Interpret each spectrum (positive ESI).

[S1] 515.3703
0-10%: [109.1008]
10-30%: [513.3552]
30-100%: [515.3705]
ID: Tentative composition C30H52NaO5+. A better scan would help confirm this. RT = 8.9 min

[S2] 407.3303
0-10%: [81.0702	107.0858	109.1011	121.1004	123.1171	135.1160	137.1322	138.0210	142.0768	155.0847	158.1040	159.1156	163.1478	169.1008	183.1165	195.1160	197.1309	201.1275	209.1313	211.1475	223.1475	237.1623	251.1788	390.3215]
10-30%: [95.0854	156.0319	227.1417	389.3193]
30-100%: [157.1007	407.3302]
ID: Tentative composition C29H43O+. RT = 9.1 min.
Annotated peaks: 407.3302 C29H43O+ precursor | 389.3193 C29H41+ (loss of H2O) | 251.1788 C19H23+ | 227.1417 C16H19O+ | 223.1475 C17H19+ | 211.1475 C16H19+ | 209.1313 C16H17+ | 201.1275 C14H17O+ | 195.1160 C15H15+ | 183.1165 C14H15+ | 169.1008 C13H13+ | 163.1478 C12H19+ | 157.1007 C12H13+ | 155.0847 C12H11+ | 142.0768 C11H10+• | 137.1322 C10H17+ | 135.1160 C10H15+ | 123.1171 C9H15+ | 121.1004 C9H13+ | 109.1011 C8H13+ | 107.0858 C8H11+ | 95.0854 C7H11+ | 81.0702 C6H9+

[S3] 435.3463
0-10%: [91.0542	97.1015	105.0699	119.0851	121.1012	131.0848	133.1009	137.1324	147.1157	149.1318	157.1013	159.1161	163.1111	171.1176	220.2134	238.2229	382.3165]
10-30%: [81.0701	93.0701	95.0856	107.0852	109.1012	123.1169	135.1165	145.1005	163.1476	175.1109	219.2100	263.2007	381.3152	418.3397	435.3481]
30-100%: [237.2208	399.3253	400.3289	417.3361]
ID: Ion C27H47O4+, likely [M+H]+ of C27H46O4; structure open. RT = 9.4 min.
Annotated peaks: 435.3481 C27H47O4+ precursor | 417.3361 C27H45O3+ (loss of H2O) | 399.3253 C27H43O2+ (loss of 2 H2O) | 381.3152 C27H41O+ (loss of 3 H2O) | 263.2007 C17H27O2+ | 237.2208 C16H29O+ | 219.2100 C16H27+ | 175.1109 C12H15O+ | 171.1176 C13H15+ | 163.1476 C12H19+ | 163.1111 C11H15O+ | 159.1161 C12H15+ | 157.1013 C12H13+ | 149.1318 C11H17+ | 145.1005 C11H13+ | 137.1324 C10H17+ | 135.1165 C10H15+ | 133.1009 C10H13+ | 131.0848 C10H11+ | 123.1169 C9H15+ | 121.1012 C9H13+ | 119.0851 C9H11+ | 109.1012 C8H13+ | 107.0852 C8H11+ | 105.0699 C8H9+ | 97.1015 C7H13+ | 95.0856 C7H11+ | 93.0701 C7H9+ | 91.0542 C7H7+ | 81.0701 C6H9+

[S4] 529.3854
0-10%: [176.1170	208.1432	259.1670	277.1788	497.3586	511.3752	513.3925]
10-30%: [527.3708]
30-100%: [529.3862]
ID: Tentative composition C31H54NaO5+. RT = 10.0 min

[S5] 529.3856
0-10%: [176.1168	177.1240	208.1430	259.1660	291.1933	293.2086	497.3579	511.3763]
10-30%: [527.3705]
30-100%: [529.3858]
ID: Tentative composition C31H54NaO5+. RT = 10.0 min

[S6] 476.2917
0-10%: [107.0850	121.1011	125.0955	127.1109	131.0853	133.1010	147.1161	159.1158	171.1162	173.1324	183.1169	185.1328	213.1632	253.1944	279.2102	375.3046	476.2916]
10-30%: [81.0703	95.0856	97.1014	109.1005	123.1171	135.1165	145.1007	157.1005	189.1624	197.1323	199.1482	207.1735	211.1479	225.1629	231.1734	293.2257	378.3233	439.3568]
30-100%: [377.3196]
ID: Low-mass fragments fit 173.1324 C13H17+, 171.1162 C13H15+, 157.1005 C12H13+, 147.1161 C11H15+, 145.1007 C11H13+, 135.1165 C10H15+, 133.1010 C10H13+, 131.0853 C10H11+, 123.1171 C9H15+, 121.1011 C9H13+, 109.1005 C8H13+, 107.0850 C8H11+, 97.1014 C7H13+, 95.0856 C7H11+, 81.0703 C6H9+. RT = 10.5 min

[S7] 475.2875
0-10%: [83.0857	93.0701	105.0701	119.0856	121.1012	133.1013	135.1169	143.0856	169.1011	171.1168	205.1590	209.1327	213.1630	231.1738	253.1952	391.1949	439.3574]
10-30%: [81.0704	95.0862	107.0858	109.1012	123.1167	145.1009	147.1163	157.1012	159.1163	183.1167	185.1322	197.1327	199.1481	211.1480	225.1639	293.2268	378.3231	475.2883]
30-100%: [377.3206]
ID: Ranked ion formulas (unconfirmed): C28H43O4S+ (94% of fragment height). Under C28H43O4S+: main product ions: 391.1949 C22H31O4S+, 377.3206 C28H41+, 293.2268 C22H29+, 253.1952 C19H25+, 231.1738 C16H23O+, 225.1639 C17H21+, 213.1630 C16H21+, 211.1480 C16H19+, 209.1327 C16H17+, 205.1590 C14H21O+, 199.1481 C15H19+, 197.1327 C15H17+, 185.1322 C14H17+, 183.1167 C14H15+, 171.1168 C13H15+, 169.1011 C13H13+, 159.1163 C12H15+, 157.1012 C12H13+, 147.1163 C11H15+, 145.1009 C11H13+, 143.0856 C11H11+, 135.1169 C10H15+, 133.1013 C10H13+, 123.1167 C9H15+, 121.1012 C9H13+, 119.0856 C9H11+, 109.1012 C8H13+, 107.0858 C8H11+, 105.0701 C8H9+, 95.0862 C7H11+, 93.0701 C7H9+, 83.0857 C6H11+, 81.0704 C6H9+. RT = 10.7 min

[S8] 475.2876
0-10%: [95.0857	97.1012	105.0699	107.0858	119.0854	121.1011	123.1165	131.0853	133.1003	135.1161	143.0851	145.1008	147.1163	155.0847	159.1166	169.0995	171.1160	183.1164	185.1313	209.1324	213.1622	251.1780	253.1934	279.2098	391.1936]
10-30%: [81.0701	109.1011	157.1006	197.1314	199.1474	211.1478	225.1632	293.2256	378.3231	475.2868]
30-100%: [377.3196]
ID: Ranked ion formulas (unconfirmed): C28H43O4S+ (85% of fragment height). Low-mass fragments fit 171.1160 C13H15+, 159.1166 C12H15+, 157.1006 C12H13+, 155.0847 C12H11+, 145.1008 C11H13+, 143.0851 C11H11+, 123.1165 C9H15+, 121.1011 C9H13+, 119.0854 C9H11+, 109.1011 C8H13+, 107.0858 C8H11+, 97.1012 C7H13+, 95.0857 C7H11+, 81.0701 C6H9+. RT = 10.7 min

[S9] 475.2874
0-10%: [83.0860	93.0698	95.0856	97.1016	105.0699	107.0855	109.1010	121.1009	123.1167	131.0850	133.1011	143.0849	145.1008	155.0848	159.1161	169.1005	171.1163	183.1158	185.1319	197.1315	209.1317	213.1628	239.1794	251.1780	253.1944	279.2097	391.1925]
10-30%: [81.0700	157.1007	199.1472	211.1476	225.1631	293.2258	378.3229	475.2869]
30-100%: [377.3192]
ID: Ranked ion formulas (unconfirmed): C28H43O4S+ (93% of fragment height). Under C28H43O4S+: assigned ions: 391.1925 C22H31O4S+, 377.3192 C28H41+, 293.2258 C22H29+, 279.2097 C21H27+, 253.1944 C19H25+, 251.1780 C19H23+, 225.1631 C17H21+, 213.1628 C16H21+, 211.1476 C16H19+, 209.1317 C16H17+, 199.1472 C15H19+, 197.1315 C15H17+, 185.1319 C14H17+, 183.1158 C14H15+, 171.1163 C13H15+, 169.1005 C13H13+, 159.1161 C12H15+, 157.1007 C12H13+, 155.0848 C12H11+, 145.1008 C11H13+, 143.0849 C11H11+, 133.1011 C10H13+, 131.0850 C10H11+, 123.1167 C9H15+, 109.1010 C8H13+, 107.0855 C8H11+, 105.0699 C8H9+, 97.1016 C7H13+, 95.0856 C7H11+, 83.0860 C6H11+, 81.0700 C6H9+. RT = 10.8 min

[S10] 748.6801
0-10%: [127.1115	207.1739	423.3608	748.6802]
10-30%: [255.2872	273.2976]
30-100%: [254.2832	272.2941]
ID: Ranked ion formulas (unconfirmed): C47H90NO5+ (69% of fragment height). Top candidate: [M+NH4]+ of C47H86O5. Under C47H90NO5+: assigned ions: 272.2941 C17H38NO+, 254.2832 C17H36N+. RT = 11.2 min

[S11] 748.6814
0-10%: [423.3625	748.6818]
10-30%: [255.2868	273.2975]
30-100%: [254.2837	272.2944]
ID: Ranked ion formulas (unconfirmed): C47H90NO5+ (65% of fragment height). RT = 11.3 min

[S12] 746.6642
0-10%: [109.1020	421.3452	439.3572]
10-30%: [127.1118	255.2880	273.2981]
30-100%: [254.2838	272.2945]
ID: Ranked ion formulas (unconfirmed): C47H88NO5+ (60% of fragment height). Low-mass fragments fit 127.1118 C8H15O+. RT = 11.4 min

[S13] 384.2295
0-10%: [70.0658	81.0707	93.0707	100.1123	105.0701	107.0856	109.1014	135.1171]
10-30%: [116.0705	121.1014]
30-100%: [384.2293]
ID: Ranked ion formulas (unconfirmed): C20H35NO4P+ (92% of fragment height). Low-mass fragments fit 135.1171 C10H15+, 121.1014 C9H13+, 116.0705 C5H10NO2+, 109.1014 C8H13+, 107.0856 C8H11+, 105.0701 C8H9+, 100.1123 C6H14N+, 70.0658 C4H8N+. Often a marker: 70.0658 (proline immonium); isomers are possible. RT = 11.5 min

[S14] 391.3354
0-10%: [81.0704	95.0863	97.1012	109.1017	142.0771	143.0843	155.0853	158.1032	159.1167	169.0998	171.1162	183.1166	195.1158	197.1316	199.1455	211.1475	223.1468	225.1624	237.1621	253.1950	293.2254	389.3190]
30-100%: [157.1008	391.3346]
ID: Tentative composition C29H43+. RT = 11.5 min.
Annotated peaks: 391.3346 C29H43+ precursor | 293.2254 C22H29+ (loss of C7H14) | 253.1950 C19H25+ | 223.1468 C17H19+ | 211.1475 C16H19+ | 197.1316 C15H17+ | 195.1158 C15H15+ | 183.1166 C14H15+ | 171.1162 C13H15+ | 159.1167 C12H15+ | 157.1008 C12H13+ | 155.0853 C12H11+ | 142.0771 C11H10+• | 109.1017 C8H13+ | 97.1012 C7H13+ | 95.0863 C7H11+ | 81.0704 C6H9+

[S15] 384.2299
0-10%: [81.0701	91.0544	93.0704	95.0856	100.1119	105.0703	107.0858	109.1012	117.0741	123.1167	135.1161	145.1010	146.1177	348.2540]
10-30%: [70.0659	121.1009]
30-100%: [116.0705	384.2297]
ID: Low-mass fragments fit 146.1177 C7H16NO2+, 145.1010 C11H13+, 135.1161 C10H15+, 123.1167 C9H15+, 121.1009 C9H13+, 116.0705 C5H10NO2+, 109.1012 C8H13+, 107.0858 C8H11+, 105.0703 C8H9+, 100.1119 C6H14N+, 95.0856 C7H11+, 93.0704 C7H9+, 91.0544 C7H7+, 81.0701 C6H9+, 70.0659 C4H8N+. Often a marker: 70.0659 (proline immonium); isomers are possible. RT = 11.5 min

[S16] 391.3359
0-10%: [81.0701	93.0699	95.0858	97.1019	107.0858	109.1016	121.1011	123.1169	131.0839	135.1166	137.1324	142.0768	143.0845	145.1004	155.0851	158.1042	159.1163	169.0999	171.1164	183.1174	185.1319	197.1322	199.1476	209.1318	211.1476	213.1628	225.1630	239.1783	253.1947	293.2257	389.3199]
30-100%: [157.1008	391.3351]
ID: Tentative composition C29H43+. Class: Steroids and steroid derivatives. RT = 11.5 min.
Annotated peaks: 391.3351 C29H43+ precursor | 293.2257 C22H29+ (loss of C7H14) | 253.1947 C19H25+ | 239.1783 C18H23+ | 225.1630 C17H21+ | 213.1628 C16H21+ | 211.1476 C16H19+ | 209.1318 C16H17+ | 199.1476 C15H19+ | 197.1322 C15H17+ | 185.1319 C14H17+ | 183.1174 C14H15+ | 171.1164 C13H15+ | 159.1163 C12H15+ | 157.1008 C12H13+ | 155.0851 C12H11+ | 145.1004 C11H13+ | 143.0845 C11H11+ | 137.1324 C10H17+ | 135.1166 C10H15+ | 123.1169 C9H15+ | 121.1011 C9H13+ | 109.1016 C8H13+ | 107.0858 C8H11+ | 97.1019 C7H13+ | 95.0858 C7H11+ | 93.0699 C7H9+ | 81.0701 C6H9+

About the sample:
Organism: Lamellodysidea (sponge)
Setting: Solomon Islands
Method: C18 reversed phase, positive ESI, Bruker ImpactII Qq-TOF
Material: frozen sponge tissue
Extract: dichloromethane-methanol (1:1)
Study: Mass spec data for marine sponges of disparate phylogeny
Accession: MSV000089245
